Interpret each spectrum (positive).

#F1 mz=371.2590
{"data": [[131.0849,10,"C10H11+"],[133.1013,7,"C10H13+"],[145.0994,9],[147.1170,7,"C11H15+"],[155.0861,7,"C12H11+"],[157.1017,10,"C12H13+"],[159.1168,10,"C12H15+"],[183.1157,14,"C14H15+"],[185.1312,15,"C14H17+"],[197.1329,15,"C15H17+"],[199.1479,15,"C15H19+"],[209.1318,9,"C16H17+"],[211.1497,11],[225.1617,7],[227.1411,7],[317.2235,8],[335.2374,34,"C24H31O+"],[353.2479,100,"C24H33O2+"],[354.2480,35],[355.2609,19],[369.1946,8],[371.2580,82,"C24H35O3+ (precursor)"]]}
Interpretation: C24H35O3+; most likely C24H38O5 as [M+H-2H2O]+. No structure assigned. Confidence 0.72. Observed at 5.0 min.
Structure candidates, most likely first: 7-Ketodeoxycholic acid, CC(CCC(=O)O)C1CCC2C3C(=O)CC4CC(O)CCC4(C)C3CC(O)C12C as [M+H-2H2O]+: 0.16 | 3-Oxo-5beta-chola-7,9(11)-dien-24-oic Acid, CC(CCC(=O)O)C1CCC2C3=CCC4CC(=O)CCC4(C)C3=CCC21C as [M+H]+: 0.03 | other: 0.81

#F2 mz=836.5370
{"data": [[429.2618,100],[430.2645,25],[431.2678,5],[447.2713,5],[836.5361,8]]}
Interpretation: Composition C48H76NaO10+; not identified further. What was isolated is the M+1 isotope of that ion. Confidence 0.97. Observed at 5.0 min.

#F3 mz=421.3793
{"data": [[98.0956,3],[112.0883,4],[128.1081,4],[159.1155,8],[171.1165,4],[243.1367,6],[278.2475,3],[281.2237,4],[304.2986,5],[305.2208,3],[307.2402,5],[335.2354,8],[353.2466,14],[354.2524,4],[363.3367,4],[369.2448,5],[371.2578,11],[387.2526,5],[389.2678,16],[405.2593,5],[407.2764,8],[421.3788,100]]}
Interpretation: Low-mass fragments fit 171.1165 C13H15+, 98.0956 C6H12N+. Observed at 5.0 min.

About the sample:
Source: Homo sapiens
Instrument: maXis
Study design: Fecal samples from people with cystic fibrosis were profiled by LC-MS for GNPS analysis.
Clinical group: cystic fibrosis
Material: feces
Data set: CF Fecal study
